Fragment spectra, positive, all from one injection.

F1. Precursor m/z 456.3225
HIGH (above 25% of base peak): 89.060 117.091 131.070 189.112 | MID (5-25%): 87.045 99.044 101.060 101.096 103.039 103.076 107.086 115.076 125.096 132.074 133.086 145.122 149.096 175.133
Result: By mass alone: 117.091 C6H13O2+, 115.076 C6H11O2+, 107.086 C8H11+, 103.076 C5H11O2+, 103.039 C4H7O3+, 101.096 C6H13O+, 101.060 C5H9O2+, 99.044 C5H7O2+, 89.060 C4H9O2+, 87.045 C4H7O2+. Observed at 3.6 min.

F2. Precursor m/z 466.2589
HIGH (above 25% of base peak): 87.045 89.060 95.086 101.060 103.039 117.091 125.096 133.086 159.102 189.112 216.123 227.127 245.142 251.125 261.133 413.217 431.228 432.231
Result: By mass alone: 159.102 C8H15O3+, 117.091 C6H13O2+, 103.039 C4H7O3+, 101.060 C5H9O2+, 95.086 C7H11+, 89.060 C4H9O2+, 87.045 C4H7O2+. Observed at 3.6 min.

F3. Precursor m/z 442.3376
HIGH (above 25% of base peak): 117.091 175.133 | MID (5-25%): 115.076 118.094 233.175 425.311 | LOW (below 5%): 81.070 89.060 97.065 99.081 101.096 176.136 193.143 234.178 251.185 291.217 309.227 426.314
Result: [M+NH4]+ of C21H44O8, probably PPG (7), CC(O)COC(C)COC(C)COC(C)COC(C)COC(C)COC(C)CO. Class: Organooxygen compounds. Observed at 3.6 min.
Peak formulas, by exact mass: 425.311 C21H45O8+ (loss of NH3) | 251.185 C12H27O5+ | 233.175 C12H25O4+ | 175.133 C9H19O3+ | 117.091 C6H13O2+ | 115.076 C6H11O2+ | 99.081 C6H11O+
Chance of each structure for C21H44O8 [M+NH4]+: PPG (7), CC(O)COC(C)COC(C)COC(C)COC(C)COC(C)COC(C)CO, p=0.76 | CC(O)COCC(C)OCC(C)OCC(C)OCC(C)OCC(C)OCC(C)O, p=0.04 | something else, p=0.20

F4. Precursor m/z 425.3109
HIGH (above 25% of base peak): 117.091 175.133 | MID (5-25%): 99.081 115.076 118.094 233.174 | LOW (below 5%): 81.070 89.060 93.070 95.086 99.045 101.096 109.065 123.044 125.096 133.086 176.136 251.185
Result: [M+H]+ of C21H44O8; probably PPG (7), CC(O)COC(C)COC(C)COC(C)COC(C)COC(C)COC(C)CO or a near isomer. Observed at 3.6 min.
Peak formulas, by exact mass: 233.174 C12H25O4+ | 175.133 C9H19O3+ | 117.091 C6H13O2+ | 115.076 C6H11O2+ | 99.081 C6H11O+
Chance of each structure for C21H44O8 [M+H]+: PPG (7), CC(O)COC(C)COC(C)COC(C)COC(C)COC(C)COC(C)CO, p=0.34 | OCCCOCCCOCCCOCCCOCCCOCCCOCCCO, p=0.05 | CC(O)COCC(C)OCC(C)OCC(C)OCC(C)OCC(C)OCC(C)O, p=0.04 | something else, p=0.57

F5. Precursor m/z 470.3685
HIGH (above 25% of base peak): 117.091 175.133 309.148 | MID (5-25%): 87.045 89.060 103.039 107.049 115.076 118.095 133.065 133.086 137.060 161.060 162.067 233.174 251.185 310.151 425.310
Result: Likely formula C23H48O8 ([M+NH4]+, ion C23H52NO8+). Observed at 3.6 min.
Peak formulas, by exact mass: 425.310 C21H45O8+ (loss of C2H7N) | 251.185 C12H27O5+ | 233.174 C12H25O4+ | 175.133 C9H19O3+ | 161.060 C10H9O2+ | 137.060 C8H9O2+ | 133.065 C9H9O+ | 117.091 C6H13O2+ | 115.076 C6H11O2+ | 107.049 C7H7O+ | 103.039 C4H7O3+ | 89.060 C4H9O2+ | 87.045 C4H7O2+
Chance of each structure for C23H48O8 [M+NH4]+: CCOCC(C)OCC(C)OCC(C)OCC(C)OCC(C)OCC(C)OCC(C)O, p=0.37 | CCOC(C)COC(C)COC(C)COC(C)COC(C)COC(C)COC(C)CO, p=0.09 | something else, p=0.54

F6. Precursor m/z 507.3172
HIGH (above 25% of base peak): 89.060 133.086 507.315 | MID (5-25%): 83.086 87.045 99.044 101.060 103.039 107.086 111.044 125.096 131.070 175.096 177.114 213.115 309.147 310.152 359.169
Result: By mass alone: 111.044 C6H7O2+, 107.086 C8H11+, 103.039 C4H7O3+, 101.060 C5H9O2+, 99.044 C5H7O2+, 89.060 C4H9O2+, 87.045 C4H7O2+, 83.086 C6H11+. Formula candidates: C26H43N4O6+, score 0.09. Observed at 3.6 min.

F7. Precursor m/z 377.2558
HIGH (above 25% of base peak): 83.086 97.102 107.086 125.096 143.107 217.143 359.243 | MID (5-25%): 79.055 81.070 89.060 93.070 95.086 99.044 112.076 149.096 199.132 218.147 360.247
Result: By mass alone: 112.076 C6H10NO+, 107.086 C8H11+, 99.044 C5H7O2+, 97.102 C7H13+, 95.086 C7H11+, 93.070 C7H9+, 89.060 C4H9O2+, 83.086 C6H11+, 81.070 C6H9+, 79.055 C6H7+. Formula candidates: C20H33N4O3+, score 0.48. Observed at 3.6 min.

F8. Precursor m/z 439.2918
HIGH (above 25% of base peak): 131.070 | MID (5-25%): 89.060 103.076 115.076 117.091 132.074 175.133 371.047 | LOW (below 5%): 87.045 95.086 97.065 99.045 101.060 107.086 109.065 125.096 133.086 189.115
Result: Ion formula probably C21H43O9+. Observed at 3.6 min.
Peak formulas, by exact mass: 175.133 C9H19O3+ | 131.070 C6H11O3+ | 117.091 C6H13O2+ | 115.076 C6H11O2+ | 103.076 C5H11O2+ | 99.045 C5H7O2+ | 97.065 C6H9O+ | 89.060 C4H9O2+
Chance of each structure for C21H42O9 [M+H]+: CC(O)COC(C)COC(C)COC(C)COC(C)COC(C)COC(C)C(=O)O (in silico), p=0.13 | something else, p=0.87

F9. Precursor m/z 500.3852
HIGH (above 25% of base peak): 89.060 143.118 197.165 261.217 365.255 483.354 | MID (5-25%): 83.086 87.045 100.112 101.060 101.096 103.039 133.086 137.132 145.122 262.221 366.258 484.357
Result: By mass alone: 137.132 C10H17+, 103.039 C4H7O3+, 101.096 C6H13O+, 101.060 C5H9O2+, 100.112 C6H14N+, 89.060 C4H9O2+, 87.045 C4H7O2+, 83.086 C6H11+. Observed at 3.6 min.

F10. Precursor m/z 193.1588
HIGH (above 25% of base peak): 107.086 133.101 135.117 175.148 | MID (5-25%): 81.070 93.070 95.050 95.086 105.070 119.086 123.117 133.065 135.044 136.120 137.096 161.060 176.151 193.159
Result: Likely formula C13H20O ([M+H]+, ion C13H21O+). Observed at 3.6 min.
Peak formulas, by exact mass: 193.159 precursor | 175.148 C13H19+ (loss of H2O) | 137.096 C9H13O+ (loss of C4H8) | 135.117 C10H15+ (loss of C3H6O) | 123.117 C9H15+ (loss of C4H6O) | 119.086 C9H11+ (loss of C4H10O) | 107.086 C8H11+ (loss of C5H10O) | 105.070 C8H9+ (loss of C5H12O) | 95.086 C7H11+ (loss of C6H10O) | 95.050 C6H7O+ (loss of C7H14) | 93.070 C7H9+ | 81.070 C6H9+
Chance of each structure for C13H20O [M+H]+: Ionone, CC(=O)C=CC1C(C)=CCCC1(C)C, p=0.10 | 1-(3-methyl-6-prop-1-en-2-ylcyclohex-2-en-1-yl)propan-2-one, C=C(C)C1CCC(C)=CC1CC(C)=O, p=0.05 | pseudoionone, CC(=O)C=CC=C(C)CCC=C(C)C, p=0.04 | something else, p=0.81

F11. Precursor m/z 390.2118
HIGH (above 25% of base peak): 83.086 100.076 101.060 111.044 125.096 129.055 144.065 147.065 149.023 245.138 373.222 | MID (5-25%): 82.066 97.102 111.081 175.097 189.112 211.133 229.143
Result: Likely formula C18H31NO8 ([M+H]+, ion C18H32NO8+). Observed at 3.6 min.
Peak formulas, by exact mass: 245.138 C12H21O5+ | 229.143 C12H21O4+ | 211.133 C12H19O3+ | 189.112 C9H17O4+ | 175.097 C8H15O4+ | 149.023 C8H5O3+ | 147.065 C6H11O4+ | 144.065 C6H10NO3+ | 129.055 C6H9O3+ | 111.081 C7H11O+ | 111.044 C6H7O2+ | 101.060 C5H9O2+ | 100.076 C5H10NO+ | 97.102 C7H13+ | 83.086 C6H11+ | 82.066 C5H8N+

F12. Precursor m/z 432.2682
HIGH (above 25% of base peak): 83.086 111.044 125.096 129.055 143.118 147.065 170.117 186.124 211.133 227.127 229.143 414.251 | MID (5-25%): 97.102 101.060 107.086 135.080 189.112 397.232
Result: Precursor loses H2O + NH3 to 397.232. By mass alone: 111.044 C6H7O2+, 107.086 C8H11+, 101.060 C5H9O2+, 97.102 C7H13+, 83.086 C6H11+. Observed at 3.6 min.

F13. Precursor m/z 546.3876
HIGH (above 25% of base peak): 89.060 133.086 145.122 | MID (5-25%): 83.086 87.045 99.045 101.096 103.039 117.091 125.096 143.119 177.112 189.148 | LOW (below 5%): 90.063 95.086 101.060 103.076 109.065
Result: By mass alone: 117.091 C6H13O2+, 103.039 C4H7O3+, 101.096 C6H13O+, 99.045 C5H7O2+, 89.060 C4H9O2+, 87.045 C4H7O2+, 83.086 C6H11+. Observed at 3.6 min.

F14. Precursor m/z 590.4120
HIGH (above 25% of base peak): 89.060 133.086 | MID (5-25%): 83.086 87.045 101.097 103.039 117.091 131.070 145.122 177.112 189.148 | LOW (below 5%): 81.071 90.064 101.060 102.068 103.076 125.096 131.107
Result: Ion formula probably C27H60NO12+. Observed at 3.7 min.
Peak formulas, by exact mass: 189.148 C10H21O3+ | 177.112 C8H17O4+ | 145.122 C8H17O2+ | 131.070 C6H11O3+ | 117.091 C6H13O2+ | 103.039 C4H7O3+ | 101.097 C6H13O+ | 101.060 C5H9O2+ | 89.060 C4H9O2+ | 87.045 C4H7O2+ | 83.086 C6H11+

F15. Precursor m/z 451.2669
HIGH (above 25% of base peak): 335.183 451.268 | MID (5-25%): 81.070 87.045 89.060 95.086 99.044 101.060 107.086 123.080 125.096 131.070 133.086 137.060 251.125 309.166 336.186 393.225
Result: By mass alone: 107.086 C8H11+, 101.060 C5H9O2+, 99.044 C5H7O2+, 95.086 C7H11+, 89.060 C4H9O2+, 87.045 C4H7O2+, 81.070 C6H9+. Formula candidates: C23H40NaO7+, score 0.22. Observed at 3.7 min.

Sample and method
Organism: Homo sapiens
MS platform: Q Exactive
Preparation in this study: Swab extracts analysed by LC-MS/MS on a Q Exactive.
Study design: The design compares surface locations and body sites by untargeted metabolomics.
Material: skin swab
Title: MS Human habitat Group 3
